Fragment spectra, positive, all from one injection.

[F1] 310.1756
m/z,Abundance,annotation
310.1753,100.0,C15H24N3O4+ (precursor)
84.0808,33.9,C5H10N+
70.0657,30.3,C4H8N+
264.1716,28.7,C14H22N3O2+
120.0813,23.6,C8H10N+
132.0814,22.3,C9H10N+
166.0871,21.5,C9H12NO2+
213.1249,19.3,
264.1245,19.0,
219.1494,17.9,C13H19N2O+
Annotation?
C15H24N3O4+; most likely C15H23N3O4 as [M+H]+. No structure assigned. Estimated probability 0.78. Observed at 0.5 min.
Structure candidates for C15H23N3O4 [M+H]+, most likely first: Pro-Pro-Pro, O=C(O)C1CCCN1C(=O)C1CCCN1C(=O)C1CCCN1 48% | something else 52%

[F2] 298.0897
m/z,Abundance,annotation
298.0901,100.0,C11H17NNaO7+ (precursor)
84.0809,43.6,C5H10N+
136.0618,38.0,
226.0693,30.2,C8H13NNaO5+
208.0582,10.5,C8H11NNaO4+
122.0711,9.5,
253.1547,8.6,
70.0654,8.0,C4H8N+
121.0649,7.6,C8H9O+
252.1716,6.2,
Annotation?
C11H17NNaO7+; most likely C11H17NO7 as [M+Na]+. No structure assigned. This scan alone may not settle the call. Estimated probability 0.76. Observed at 0.5 min.
Structure candidates for C11H17NO7 [M+Na]+, most likely first: CC(O)=NC1C2OCC(O2)C(O)C1OC(C)C(=O)O 30% | CC(=O)NC1C2COC(O2)C(O)C1OC(C)C(=O)O 8% | C=CC(=O)N(C(C)=O)C1C(O)OC(CO)C(O)C1O 5% | something else 57%

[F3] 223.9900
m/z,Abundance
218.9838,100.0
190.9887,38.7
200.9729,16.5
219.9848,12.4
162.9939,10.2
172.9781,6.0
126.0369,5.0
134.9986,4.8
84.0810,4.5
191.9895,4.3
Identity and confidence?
Likely metal adduct ion. Estimated probability 0.58. Observed at 0.2 min.

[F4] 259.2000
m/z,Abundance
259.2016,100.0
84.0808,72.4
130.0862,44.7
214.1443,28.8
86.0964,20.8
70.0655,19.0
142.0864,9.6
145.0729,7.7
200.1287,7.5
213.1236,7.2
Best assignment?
Fragments with one fitting formula: 142.0864 C7H12NO2+, 130.0862 C6H12NO2+, 86.0964 C5H12N+, 84.0808 C5H10N+, 70.0655 C4H8N+. Commonly read as 86.0964 (leucine or isoleucine immonium), 84.0808 (lysine or pipecolate immonium), 70.0655 (proline immonium), though other structures fit. Observed at 0.4 min.

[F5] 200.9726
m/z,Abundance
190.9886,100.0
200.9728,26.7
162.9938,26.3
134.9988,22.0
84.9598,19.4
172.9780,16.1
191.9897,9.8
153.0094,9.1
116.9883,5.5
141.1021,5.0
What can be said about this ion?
Reads as magnesium adduct ion (MgC8H3NO2S+). Estimated probability 0.62. Observed at 0.2 min.

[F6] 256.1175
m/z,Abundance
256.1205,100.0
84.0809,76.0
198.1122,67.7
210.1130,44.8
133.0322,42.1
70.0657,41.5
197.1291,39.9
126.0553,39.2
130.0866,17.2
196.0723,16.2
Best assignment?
Precursor loses CH2O2 to 210.1130. Ranked ion formulas (unconfirmed): C12H18NO5+ (score 0.86, explains 65%). The first would be C12H17NO5 as [M+H]+. If C12H18NO5+: fragment formulas: 210.1130 C11H16NO3+, 198.1122 C10H16NO3+, 130.0866 C6H12NO2+, 126.0553 C6H8NO2+, 84.0809 C5H10N+, 70.0657 C4H8N+. Observed at 0.5 min.

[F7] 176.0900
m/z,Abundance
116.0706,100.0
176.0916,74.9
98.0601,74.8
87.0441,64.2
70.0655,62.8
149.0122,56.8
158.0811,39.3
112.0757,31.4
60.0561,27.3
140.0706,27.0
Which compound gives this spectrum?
Fragments with one fitting formula: 158.0811 C7H12NO3+, 116.0706 C5H10NO2+, 112.0757 C6H10NO+, 98.0601 C5H8NO+, 87.0441 C4H7O2+. Observed at 0.3 min.

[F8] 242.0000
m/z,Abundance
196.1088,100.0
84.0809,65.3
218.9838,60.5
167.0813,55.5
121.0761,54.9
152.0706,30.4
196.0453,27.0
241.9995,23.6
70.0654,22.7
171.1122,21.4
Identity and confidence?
Likely inorganic or metal-containing ion. This scan alone may not settle the call. Estimated probability 0.78. Observed at 0.3 min.

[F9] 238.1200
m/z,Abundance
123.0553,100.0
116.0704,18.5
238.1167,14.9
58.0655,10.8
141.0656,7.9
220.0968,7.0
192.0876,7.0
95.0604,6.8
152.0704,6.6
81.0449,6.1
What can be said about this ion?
Fragments with one fitting formula: 141.0656 C6H9N2O2+, 123.0553 C6H7N2O+, 116.0704 C5H10NO2+, 95.0604 C5H7N2+, 81.0449 C4H5N2+, 58.0655 C3H8N+. Observed at 0.4 min.

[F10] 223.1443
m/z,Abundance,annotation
223.1439,100.0,C12H19N2O2+ (precursor)
123.0916,52.0,C7H11N2+
101.0598,42.2,C5H9O2+
55.0547,24.8,C4H7+
205.0982,9.3,
84.0809,9.0,C5H10N+
83.0493,7.8,C5H7O+
90.0551,7.1,C3H8NO2+
137.1078,6.3,C8H13N2+
136.0615,6.1,
Identity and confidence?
Best ion formula, uncertain: C12H19N2O2+. Estimated probability 0.64. Observed at 0.5 min.

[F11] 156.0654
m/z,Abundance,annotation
156.0655,100.0,C7H10NO3+ (precursor)
110.0713,48.3,
138.0550,30.2,C7H8NO2+
112.0393,28.1,C5H6NO2+
137.0709,11.7,
95.0603,10.2,
110.0603,7.3,C6H8NO+
84.0444,5.4,C4H6NO+
82.0654,4.6,C5H8N+
110.0962,4.6,
Best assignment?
The ion is C7H10NO3+. This scan alone may not settle the call. Estimated probability 0.94. Observed at 0.3 min.

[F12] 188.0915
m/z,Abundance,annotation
128.0706,100.0,C6H10NO2+
142.0862,72.9,C7H12NO2+
188.0914,55.8,C8H14NO4+ (precursor)
170.0632,39.7,
84.0809,34.2,C5H10N+
100.0756,19.4,C5H10NO+
70.0654,17.9,C4H8N+
126.0912,17.4,C7H12NO+
170.0808,14.8,C8H12NO3+
72.0810,13.4,C4H10N+
What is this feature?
C8H14NO4+; most likely C8H13NO4 as [M+H]+. No structure assigned. Estimated probability 0.89. Observed at 0.3 min.

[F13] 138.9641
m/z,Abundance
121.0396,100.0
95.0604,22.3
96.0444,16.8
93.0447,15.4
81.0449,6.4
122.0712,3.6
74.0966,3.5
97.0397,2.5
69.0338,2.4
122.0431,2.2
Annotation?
Not annotated. Observed at 0.3 min.

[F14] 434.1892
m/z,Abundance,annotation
434.1898,100.0,C17H32N5O4S2+ (precursor)
169.0972,26.2,C8H13N2O2+
84.0810,11.8,C5H10N+
127.0868,8.3,C6H11N2O+
201.0691,6.9,
323.1601,6.7,
72.0812,6.2,C4H10N+
183.1121,5.6,C9H15N2O2+
130.0857,5.3,C6H12NO2+
398.4814,5.1,
What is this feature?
Best ion formula, uncertain: C17H32N5O4S2+. Estimated probability 0.64. Observed at 0.3 min.

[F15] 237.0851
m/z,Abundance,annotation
237.0840,100.0,C9H14N2NaO4+ (precursor)
123.0553,53.7,C6H7N2O+
140.0317,25.3,C4H7NNaO3+
192.0871,9.5,
84.0807,9.0,C5H10N+
116.0703,7.3,C5H10NO2+
220.0578,6.1,C9H11NNaO4+
220.0986,6.0,
165.1383,5.9,
192.0641,5.3,C8H11NNaO3+
Which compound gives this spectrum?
Best ion formula, uncertain: C9H14N2NaO4+. Estimated probability 0.74. Observed at 0.4 min.

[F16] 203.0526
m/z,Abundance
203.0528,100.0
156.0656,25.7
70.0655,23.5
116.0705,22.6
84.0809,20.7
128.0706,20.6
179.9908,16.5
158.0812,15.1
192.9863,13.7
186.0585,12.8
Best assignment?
Unknown. Observed at 0.2 min.

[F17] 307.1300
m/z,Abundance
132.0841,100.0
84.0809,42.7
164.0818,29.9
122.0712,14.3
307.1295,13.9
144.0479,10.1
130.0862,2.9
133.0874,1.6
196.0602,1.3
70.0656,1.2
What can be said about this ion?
Fragments with one fitting formula: 122.0712 C6H8N3+, 84.0809 C5H10N+. Commonly read as 84.0809 (lysine or pipecolate immonium), though other structures fit. Observed at 0.4 min.

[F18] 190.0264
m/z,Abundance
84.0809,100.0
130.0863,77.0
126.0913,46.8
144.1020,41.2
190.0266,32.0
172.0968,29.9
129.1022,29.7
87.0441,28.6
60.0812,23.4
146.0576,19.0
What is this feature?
Best ion formula, uncertain: C8H9KNO2+. Another ion of the same compound would help confirm this. Some main peaks are unassigned, so the spectrum may be mixed. Observed at 0.3 min.

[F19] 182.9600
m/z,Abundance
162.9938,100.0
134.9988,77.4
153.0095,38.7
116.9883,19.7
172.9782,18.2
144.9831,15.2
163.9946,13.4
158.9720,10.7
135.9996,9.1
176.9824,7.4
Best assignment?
Reads as calcium adduct ion (CaC6H2NO2Na+). Estimated probability 0.59. Observed at 0.2 min.

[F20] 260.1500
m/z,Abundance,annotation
84.0808,100.0,C5H10N+
86.0965,68.6,C5H12N+
214.1443,56.2,C11H20NO3+
130.0862,47.0,C6H12NO2+
260.1508,40.4,C12H22NO5+ (precursor)
242.1392,31.2,C12H20NO4+
147.1128,29.0,
145.0733,21.6,
129.1022,20.5,
144.1020,20.2,C7H14NO2+
Annotation?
Best ion formula, uncertain: C12H22NO5+. Estimated probability 0.74. Observed at 0.5 min.

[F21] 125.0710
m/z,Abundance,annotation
125.0710,100.0,C6H9N2O+ (precursor)
96.0682,23.6,
84.9598,21.9,
95.0602,7.0,C5H7N2+
80.0495,4.7,C5H6N+
97.0074,4.2,
102.9704,3.9,
84.0446,3.1,C4H6NO+
84.0810,2.7,
96.0444,2.3,C5H6NO+
What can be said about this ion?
C6H9N2O+; most likely C6H8N2O as [M+H]+. No structure assigned. Estimated probability 0.71. Observed at 0.5 min.

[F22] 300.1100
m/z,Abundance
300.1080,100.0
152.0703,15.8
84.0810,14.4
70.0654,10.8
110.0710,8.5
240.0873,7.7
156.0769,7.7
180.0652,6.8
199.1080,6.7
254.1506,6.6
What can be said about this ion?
Ranked ion formulas (unconfirmed): C14H14N5O3+ (score 0.58, explains 80%). The first would be C14H13N5O3 as [M+H]+. If C14H14N5O3+: fragment formulas: 240.0873 C12H10N5O+, 180.0652 C9H10NO3+, 156.0769 C6H10N3O2+, 152.0703 C8H10NO2+, 110.0710 C5H8N3+, 70.0654 C4H8N+. Observed at 0.3 min.

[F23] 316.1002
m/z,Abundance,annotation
316.1003,100.0,C11H19NNaO8+ (precursor)
226.0689,24.3,C8H13NNaO5+
244.0788,14.3,C8H15NNaO6+
122.0711,14.0,
84.0809,10.6,C5H10N+
70.0655,6.8,C4H8N+
208.0588,6.1,C8H11NNaO4+
298.0905,5.7,C11H17NNaO7+
168.0652,5.3,C8H10NO3+
151.0390,4.9,C8H7O3+
Best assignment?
Tentatively N-Acetylmuramic Acid, CC(=O)NC1C(O)OC(CO)C(O)C1OC(C)C(=O)O (C11H19NO8, [M+Na]+). Class: Organooxygen compounds. Estimated probability 0.65. Observed at 0.4 min.
Structure candidates for C11H19NO8 [M+Na]+, most likely first: N-Acetylmuramic Acid, CC(=O)NC1C(O)OC(CO)C(O)C1OC(C)C(=O)O 78% | something else 22%

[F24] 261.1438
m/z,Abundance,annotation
86.0965,100.0,C5H12N+
84.0809,74.9,C5H10N+
81.0337,25.9,C5H5O+
261.1462,25.8,C11H21N2O5+ (precursor)
214.1435,22.1,
148.0604,19.2,C5H10NO4+
180.0658,19.2,C9H10NO3+
129.1021,15.8,C6H13N2O+
130.0862,14.5,C6H12NO2+
144.1015,13.9,C7H14NO2+
Identity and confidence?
[M+H]+ of C11H20N2O5; probably Leu-Glu, CC(C)CC(N)C(=O)NC(CCC(=O)O)C(=O)O or a near isomer. Class: Carboxylic acids and derivatives. Estimated probability 0.75. Observed at 0.4 min.
Structure candidates for C11H20N2O5 [M+H]+, most likely first: Leu-Glu, CC(C)CC(N)C(=O)NC(CCC(=O)O)C(=O)O 18% | Isoleucylglutamate, CCC(C)C(N)C(=O)NC(CCC(=O)O)C(=O)O 4% | something else 78%

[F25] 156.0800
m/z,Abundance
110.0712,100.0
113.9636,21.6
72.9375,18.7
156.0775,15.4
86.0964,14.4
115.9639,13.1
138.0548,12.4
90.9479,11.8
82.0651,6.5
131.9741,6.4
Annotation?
Fragments with one fitting formula: 82.0651 C5H8N+. Observed at 0.5 min.

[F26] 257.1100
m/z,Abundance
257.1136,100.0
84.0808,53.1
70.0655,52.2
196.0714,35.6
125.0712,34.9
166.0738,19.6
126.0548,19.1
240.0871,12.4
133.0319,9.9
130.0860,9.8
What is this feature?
Fragments with one fitting formula: 84.0808 C5H10N+, 70.0655 C4H8N+. Commonly read as 84.0808 (lysine or pipecolate immonium), 70.0655 (proline immonium), though other structures fit. Ranked ion formulas (unconfirmed): C9H18N2NaO5+ (score 0.20, explains 88%). Observed at 0.4 min.

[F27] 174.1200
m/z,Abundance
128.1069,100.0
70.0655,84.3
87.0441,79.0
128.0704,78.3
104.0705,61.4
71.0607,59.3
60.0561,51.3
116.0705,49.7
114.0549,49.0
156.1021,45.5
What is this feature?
Not annotated. Observed at 0.4 min.

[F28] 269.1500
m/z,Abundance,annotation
269.1500,100.0,C13H21N2O4+ (precursor)
152.0708,52.2,C8H10NO2+
84.0810,44.0,C5H10N+
136.0619,42.5,
252.1222,32.7,C13H18NO4+
140.0706,30.6,C7H10NO2+
121.0647,28.8,C8H9O+
169.0968,26.4,C8H13N2O2+
70.0654,18.9,C4H8N+
110.0714,18.4,
What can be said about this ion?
Best ion formula, uncertain: C13H21N2O4+. This scan alone may not settle the call. Estimated probability 0.68. Observed at 0.5 min.

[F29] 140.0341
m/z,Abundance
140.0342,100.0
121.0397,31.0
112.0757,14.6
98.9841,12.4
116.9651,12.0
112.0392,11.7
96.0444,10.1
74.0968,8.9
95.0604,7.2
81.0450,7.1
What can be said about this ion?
C6H6NO3+; most likely C6H5NO3 as [M+H]+. No structure assigned. Observed at 0.4 min.

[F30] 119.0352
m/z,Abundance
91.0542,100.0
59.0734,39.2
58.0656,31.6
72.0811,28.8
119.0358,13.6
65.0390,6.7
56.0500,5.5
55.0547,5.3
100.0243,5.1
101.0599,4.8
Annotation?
The ion is C5H3N4+. Another ion of the same compound would help confirm this. Observed at 0.4 min.

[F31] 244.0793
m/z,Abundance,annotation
244.0791,100.0,C8H15NNaO6+ (precursor)
226.0689,20.9,C8H13NNaO5+
180.0654,15.9,
84.0809,15.5,C5H10N+
97.0284,12.7,C5H5O2+
81.0336,10.3,C5H5O+
70.0654,5.0,C4H8N+
134.0601,4.5,C8H8NO+
162.0552,4.2,
84.0444,3.6,C4H6NO+
What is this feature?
C8H15NNaO6+; most likely C8H15NO6 as [M+Na]+. No structure assigned. Estimated probability 0.84. Observed at 0.3 min.
Structure candidates for C8H15NO6 [M+Na]+, most likely first: N-acetylglucosamine, CC(=O)NC1C(O)OC(CO)C(O)C1O 28% | N-Acetyl-D-Mannosamine, CC(=O)NC(C=O)C(O)C(O)C(O)CO 7% | something else 65%

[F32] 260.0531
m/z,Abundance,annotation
84.0809,100.0,C5H10N+
130.0861,32.0,C6H12NO2+
260.0522,27.8,C8H15KNO6+ (precursor)
86.0966,26.6,C5H12N+
70.0656,25.3,C4H8N+
147.1132,24.2,
84.0444,22.2,C4H6NO+
199.1072,22.0,
129.1023,18.2,
242.1030,18.2,
Best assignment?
Best ion formula, uncertain: C8H15KNO6+. Another ion of the same compound would help confirm this. Estimated probability 0.55. Observed at 0.3 min.

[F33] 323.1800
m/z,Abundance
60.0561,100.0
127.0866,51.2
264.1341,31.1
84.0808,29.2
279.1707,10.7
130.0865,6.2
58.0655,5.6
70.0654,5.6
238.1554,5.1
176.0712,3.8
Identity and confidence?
Fragments with one fitting formula: 130.0865 C6H12NO2+, 127.0866 C6H11N2O+, 84.0808 C5H10N+, 70.0654 C4H8N+, 58.0655 C3H8N+. Commonly read as 84.0808 (lysine or pipecolate immonium), though other structures fit. Observed at 0.4 min.

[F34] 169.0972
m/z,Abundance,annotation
169.0972,100.0,C8H13N2O2+ (precursor)
151.0866,85.5,C8H11N2O+
109.0761,78.5,C6H9N2+
128.9507,57.9,
146.9616,30.0,
121.0762,23.2,C7H9N2+
125.0710,17.8,C6H9N2O+
126.0550,16.3,C6H8NO2+
124.0757,12.0,C7H10NO+
152.0703,11.5,C8H10NO2+
Annotation?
C8H13N2O2+; most likely C8H12N2O2 as [M+H]+. No structure assigned. Estimated probability 0.81. Observed at 0.5 min.

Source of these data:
Source: Mus musculus
Acquired on: Q Exactive
Run details: treatment: BBS (control); latitude and longitude as deposited: 42.06 N, 87.67 W; material: stool; extract: methanol-water (1:1); sleep: ad libitum; strain: C57BL/6N; time: pre sleep deprivation; method: C18 reverse phase, positive mode, Q Exactive
Data set: ONR Primary - Stool
